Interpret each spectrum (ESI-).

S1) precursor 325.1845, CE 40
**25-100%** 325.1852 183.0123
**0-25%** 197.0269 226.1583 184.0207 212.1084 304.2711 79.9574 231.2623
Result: Tentatively 4-dodecan-6-ylbenzenesulfonic acid, CCCCCCC(CCCCC)c1ccc(S(=O)(=O)O)cc1 or a related isomer (C18H30O3S, [M-H]-). Elutes at 152 s.
Ranked candidates for C18H30O3S [M-H]-: 4-dodecan-3-ylbenzenesulfonic acid, CCCCCCCCCC(CC)c1ccc(S(=O)(=O)O)cc1: 0.30; 4-dodecan-2-ylbenzenesulfonic acid, CCCCCCCCCCC(C)c1ccc(S(=O)(=O)O)cc1: 0.09; 4-dodecan-6-ylbenzenesulfonic acid, CCCCCCC(CCCCC)c1ccc(S(=O)(=O)O)cc1: 0.03; 4-(4,6,8-trimethylnonan-3-yl)benzenesulfonic acid, CCC(c1ccc(S(=O)(=O)O)cc1)C(C)CC(C)CC(C)C: 0.03; other: 0.55
Peak formulas, by exact mass: 325.1852 C18H29O3S- precursor; 197.0269 C9H9O3S-; 183.0123 C8H7O3S-

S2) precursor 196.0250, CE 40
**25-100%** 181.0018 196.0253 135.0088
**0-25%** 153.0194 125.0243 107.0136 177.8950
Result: Likely 5-Nitrovanillin, COc1cc(C=O)cc([N+](=O)[O-])c1O (C8H7NO5, [M-H]-). Elutes at 158 s.
Ranked candidates for C8H7NO5 [M-H]-: 5-Nitrovanillin, COc1cc(C=O)cc([N+](=O)[O-])c1O: 0.75; other: 0.25
Peak formulas, by exact mass: 196.0253 C8H6NO5- precursor; 153.0194 C7H5O4- (loss of HNCO); 125.0243 C6H5O3- (loss of C2HNO2)

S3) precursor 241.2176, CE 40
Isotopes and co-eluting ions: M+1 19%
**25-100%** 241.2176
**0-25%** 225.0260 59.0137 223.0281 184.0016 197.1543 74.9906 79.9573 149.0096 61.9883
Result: The ion is C15H29O2-. Possibly formed in the source. Elutes at 156 s.

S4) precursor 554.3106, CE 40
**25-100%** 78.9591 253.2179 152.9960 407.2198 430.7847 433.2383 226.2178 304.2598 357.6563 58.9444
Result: Tentative composition C25H49NO10P-. Elutes at 161 s.
Ranked candidates for C24H48NO8P [M+HCOO]-: CCCCCCCCCCCCC(=O)OCC(O)COP(=O)(O)OCCNC(=O)CCCCC: 0.14; CCCCCCCCCCCCCCCC(=O)NCCOP(=O)(O)OCC(O)COC(=O)CC: 0.05; other: 0.81
Peak formulas, by exact mass: 433.2383 C24H36NO4P-•; 407.2198 C19H36O7P-; 253.2179 C16H29O2-; 226.2178 C14H28NO-; 152.9960 C3H6O5P-; 78.9591 O3P-

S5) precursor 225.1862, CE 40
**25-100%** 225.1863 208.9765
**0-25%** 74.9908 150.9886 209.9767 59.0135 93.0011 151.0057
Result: The ion is C14H25O2-. The spectrum may be mixed. Elutes at 156 s.

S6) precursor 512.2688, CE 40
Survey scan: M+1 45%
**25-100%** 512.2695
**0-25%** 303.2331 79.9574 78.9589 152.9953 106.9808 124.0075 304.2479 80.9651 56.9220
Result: C26H42NO7S-; most likely C26H43NO7S as [M-H]-. No structure assigned. Class: Steroids and steroid derivatives. Elutes at 160 s.
Ranked candidates for C26H43NO7S [M-H]-: 7-oxo-taurodeoxycholate, CC(CCC(=O)NCCS(=O)(=O)O)C1CCC2C3C(=O)CC4CC(O)CCC4(C)C3CC(O)C12C: 0.35; CC(C=CC(=O)NCCS(=O)(=O)O)C1CCC2C3C(O)C(O)C4CC(O)CCC4(C)C3CCC12C: 0.16; other: 0.49
Peak formulas, by exact mass: 512.2695 C26H42NO7S- precursor; 303.2331 C20H31O2-; 124.0075 C2H6NO3S-; 106.9808 C2H3O3S-; 80.9651 HO3S-

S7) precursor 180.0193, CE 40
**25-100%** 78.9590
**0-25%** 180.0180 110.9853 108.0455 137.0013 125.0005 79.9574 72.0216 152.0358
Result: Likely inorganic or metal-containing ion. Elutes at 158 s.

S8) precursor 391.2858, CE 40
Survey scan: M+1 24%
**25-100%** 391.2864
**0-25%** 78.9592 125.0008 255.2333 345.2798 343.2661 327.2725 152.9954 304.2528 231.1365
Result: The ion is C24H39O4-. Elutes at 163 s.

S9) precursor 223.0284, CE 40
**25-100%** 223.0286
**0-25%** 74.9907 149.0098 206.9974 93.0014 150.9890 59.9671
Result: C7H11O6S-; most likely C6H10O4S as [M+HCOO]-. No structure assigned. This ion alone may not settle the call. Elutes at 160 s.
Peak formulas, by exact mass: 223.0286 C7H11O6S- precursor; 206.9974 C6H7O6S- (loss of CH4); 149.0098 C4H5O6- (loss of C3H6S); 93.0014 C2H5O2S-; 74.9907 C2H3OS-

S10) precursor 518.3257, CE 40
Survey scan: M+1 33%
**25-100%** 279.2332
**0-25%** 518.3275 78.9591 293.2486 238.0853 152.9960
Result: A weak lead: LPC 18:2, C26H50NO7P, [M-H]-. Elutes at 164 s.
Peak formulas, by exact mass: 518.3275 C26H49NO7P- precursor; 293.2486 C19H33O2-; 279.2332 C18H31O2-; 238.0853 C8H17NO5P-; 78.9591 O3P-

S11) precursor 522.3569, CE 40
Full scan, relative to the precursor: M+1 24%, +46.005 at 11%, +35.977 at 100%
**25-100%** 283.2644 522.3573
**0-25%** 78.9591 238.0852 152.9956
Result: A weak lead: LPC 18:0, C26H54NO7P, [M-H]-. Elutes at 164 s.
Peak formulas, by exact mass: 522.3573 C26H53NO7P- precursor; 283.2644 C18H35O2-; 238.0852 C8H17NO5P-; 78.9591 O3P-

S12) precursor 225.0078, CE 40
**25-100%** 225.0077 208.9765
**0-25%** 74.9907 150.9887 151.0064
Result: Formula candidates: C6H9O7S- (score 0.87, explains 69%). Top candidate: [M-H]- of C6H10O7S. Assuming C6H9O7S-: assigned ions: 208.9765 C5H5O7S-, 150.9887 C3H3O7-, 74.9907 C2H3OS-. The spectrum may be mixed. Elutes at 159 s.

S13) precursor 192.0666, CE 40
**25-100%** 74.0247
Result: C10H10NO3-; most likely C10H11NO3 as [M-H]-. No structure assigned. A better scan would help confirm this. Elutes at 151 s.
Ranked candidates for C10H11NO3 [M-H]-: Phenylacetylglycine, O=C(O)CNC(=O)Cc1ccccc1: 0.31; other: 0.69
Peak formulas, by exact mass: 74.0247 C2H4NO2-

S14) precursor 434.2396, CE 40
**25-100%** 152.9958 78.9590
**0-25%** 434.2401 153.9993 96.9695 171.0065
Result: Probably LPA 18:2, C21H39O7P, as [M-H]-. What was isolated is the M+1 isotope of that ion. Elutes at 153 s.

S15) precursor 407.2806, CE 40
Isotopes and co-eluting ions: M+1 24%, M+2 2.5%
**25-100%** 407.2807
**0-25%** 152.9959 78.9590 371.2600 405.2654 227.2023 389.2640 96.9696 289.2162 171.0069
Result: Tentative composition C24H39O5-. Elutes at 165 s.

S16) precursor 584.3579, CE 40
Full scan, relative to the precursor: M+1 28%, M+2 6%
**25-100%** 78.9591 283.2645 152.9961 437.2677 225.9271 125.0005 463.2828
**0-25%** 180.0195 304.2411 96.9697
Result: Formula candidates: C27H55NO10P- (score 0.88, explains 83%). Assuming C27H55NO10P-: main product ions: 463.2828 C23H44O7P-, 437.2677 C21H42O7P-, 283.2645 C18H35O2-, 152.9961 C3H6O5P-, 125.0005 C2H6O4P-, 96.9697 H2O4P-, 78.9591 O3P-. Elutes at 161 s.

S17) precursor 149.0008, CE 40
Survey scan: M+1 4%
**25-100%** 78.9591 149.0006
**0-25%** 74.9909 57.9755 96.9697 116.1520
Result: Formula candidates: C4H6O4P- (score 0.26, explains 56%). Elutes at 162 s.

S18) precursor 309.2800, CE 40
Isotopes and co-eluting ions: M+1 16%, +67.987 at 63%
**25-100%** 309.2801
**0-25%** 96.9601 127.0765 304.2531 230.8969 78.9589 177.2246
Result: C20H37O2-; most likely C20H38O2 as [M-H]-. No structure assigned. Elutes at 151 s.

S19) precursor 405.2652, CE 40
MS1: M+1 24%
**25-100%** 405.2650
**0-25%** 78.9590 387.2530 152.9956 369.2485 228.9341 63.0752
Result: Tentative composition C24H37O5-. Elutes at 164 s.

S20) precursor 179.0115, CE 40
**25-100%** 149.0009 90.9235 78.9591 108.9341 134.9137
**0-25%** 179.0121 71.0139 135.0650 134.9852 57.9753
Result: Tentative composition C5H8O5P-. Elutes at 162 s.
Ranked candidates for C5H9O5P [M-H]-: O=P12OCC(CO)(CO1)CO2: 0.25; other: 0.75
Peak formulas, by exact mass: 179.0121 C5H8O5P- precursor; 149.0009 C4H6O4P- (loss of CH2O); 134.9852 C3H4O4P- (loss of C2H4O); 78.9591 O3P-; 71.0139 C3H3O2-

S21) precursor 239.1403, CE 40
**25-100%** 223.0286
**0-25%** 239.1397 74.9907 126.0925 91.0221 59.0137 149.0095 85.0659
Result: Not annotated. The spectrum may be mixed. Elutes at 157 s.

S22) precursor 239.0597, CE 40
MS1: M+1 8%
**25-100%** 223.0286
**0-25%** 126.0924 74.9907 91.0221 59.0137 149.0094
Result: Formula candidates: C8H15O6S- (score 0.89, explains 84%). Top candidate: [M-H]- of C8H16O6S. Assuming C8H15O6S-: assigned ions: 223.0286 C7H11O6S-, 149.0094 C4H5O6-, 91.0221 C3H7OS-, 74.9907 C2H3OS-, 59.0137 C2H3O2-. Elutes at 155 s.

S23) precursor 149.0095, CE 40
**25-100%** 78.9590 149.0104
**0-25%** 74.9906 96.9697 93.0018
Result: Likely inorganic or metal-containing ion. The spectrum may be mixed. Elutes at 152 s.

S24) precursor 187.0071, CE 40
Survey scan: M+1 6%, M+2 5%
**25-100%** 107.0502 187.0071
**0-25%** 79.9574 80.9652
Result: Likely p-Cresol sulfate, Cc1ccc(OS(=O)(=O)O)cc1 (C7H8O4S, [M-H]-). Elutes at 157 s.
Ranked candidates for C7H8O4S [M-H]-: p-Cresol sulfate, Cc1ccc(OS(=O)(=O)O)cc1: 0.74; o-cresol sulfate, Cc1ccccc1OS(=O)(=O)O: 0.05; other: 0.21
Peak formulas, by exact mass: 187.0071 C7H7O4S- precursor; 107.0502 C7H7O- from *Oc1ccc(C)cc1; 80.9652 HO3S-

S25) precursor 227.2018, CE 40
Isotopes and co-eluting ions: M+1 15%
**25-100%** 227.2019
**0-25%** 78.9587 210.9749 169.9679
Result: The ion is C14H27O2-. Elutes at 153 s.

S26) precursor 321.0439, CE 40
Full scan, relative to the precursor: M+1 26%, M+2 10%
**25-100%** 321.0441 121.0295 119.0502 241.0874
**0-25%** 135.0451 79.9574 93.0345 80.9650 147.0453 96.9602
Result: Tentatively O=S(=O)(O)Oc1ccc(C2COc3cc(O)ccc3C2)cc1 or a related isomer (C15H14O6S, [M-H]-). Elutes at 156 s.
Ranked candidates for C15H14O6S [M-H]-: O=S(=O)(O)Oc1ccc(C2COc3cc(O)ccc3C2)cc1: 0.29; O=S(=O)(O)Oc1ccc(C2CCc3ccc(O)cc3O2)cc1 (in silico): 0.03; other: 0.68
Peak formulas, by exact mass: 321.0441 C15H13O6S- precursor; 241.0874 C15H13O3- (loss of SO3); 147.0453 C9H7O2-; 135.0451 C8H7O2-; 121.0295 C7H5O2-; 119.0502 C8H7O-; 93.0345 C6H5O-; 80.9650 HO3S-

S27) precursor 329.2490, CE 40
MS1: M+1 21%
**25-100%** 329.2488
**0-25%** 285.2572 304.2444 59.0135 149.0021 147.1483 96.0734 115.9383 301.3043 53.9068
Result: Tentative composition C22H33O2-. Elutes at 157 s.

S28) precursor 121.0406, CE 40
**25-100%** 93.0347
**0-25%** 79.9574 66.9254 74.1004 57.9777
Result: C6H5N2O-; most likely C6H6N2O as [M-H]-. No structure assigned. The spectrum may be mixed. Elutes at 162 s.

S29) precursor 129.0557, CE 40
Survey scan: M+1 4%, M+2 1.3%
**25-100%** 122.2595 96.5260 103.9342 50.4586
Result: Tentative composition C6H9O3-. A better scan would help confirm this. Some main peaks are unassigned, so the spectrum may be mixed. Elutes at 165 s.

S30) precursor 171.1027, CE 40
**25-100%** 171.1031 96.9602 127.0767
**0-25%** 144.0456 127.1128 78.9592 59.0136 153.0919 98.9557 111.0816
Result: The ion is C9H15O3-. Possibly formed in the source. The spectrum may be mixed. Elutes at 162 s.
Peak formulas, by exact mass: 171.1031 C9H15O3- precursor; 153.0919 C9H13O2- (loss of H2O); 127.1128 C8H15O- (loss of CO2); 127.0767 C7H11O2- (loss of C2H4O); 111.0816 C7H11O- (loss of C2H4O2); 59.0136 C2H3O2-

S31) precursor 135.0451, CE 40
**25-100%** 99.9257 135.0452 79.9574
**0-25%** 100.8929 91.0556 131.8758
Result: Tentative composition C8H7O2-. The spectrum may be mixed. Elutes at 157 s.

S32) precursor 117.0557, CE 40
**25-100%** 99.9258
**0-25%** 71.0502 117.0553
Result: Tentative composition C5H9O3-. The spectrum may be mixed. Elutes at 160 s.

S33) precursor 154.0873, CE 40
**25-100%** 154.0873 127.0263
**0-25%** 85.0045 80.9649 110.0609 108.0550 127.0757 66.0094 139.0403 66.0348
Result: The ion is C8H12NO2-. This ion alone may not settle the call. Elutes at 155 s.

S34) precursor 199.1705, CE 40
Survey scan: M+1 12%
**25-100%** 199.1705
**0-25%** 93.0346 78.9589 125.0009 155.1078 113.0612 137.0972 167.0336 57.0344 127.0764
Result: C12H23O2-; most likely C12H24O2 as [M-H]-. No structure assigned. Elutes at 155 s.

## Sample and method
Instrument: Thermo Q Exactive HF-X Orbitrap
Preparation in this study: Serum extracted with 10 volumes ice-cold 80% methanol with 13C6-hippuric acid internal standard; HILIC (SeQuant ZIC-pHILIC) LC-MS on Q Exactive HF-X, full MS with polarity switching; pooled QC with data-dependent MS/MS.
Run type: pooled QC
Method: negative ion data-dependent MS/MS
Sample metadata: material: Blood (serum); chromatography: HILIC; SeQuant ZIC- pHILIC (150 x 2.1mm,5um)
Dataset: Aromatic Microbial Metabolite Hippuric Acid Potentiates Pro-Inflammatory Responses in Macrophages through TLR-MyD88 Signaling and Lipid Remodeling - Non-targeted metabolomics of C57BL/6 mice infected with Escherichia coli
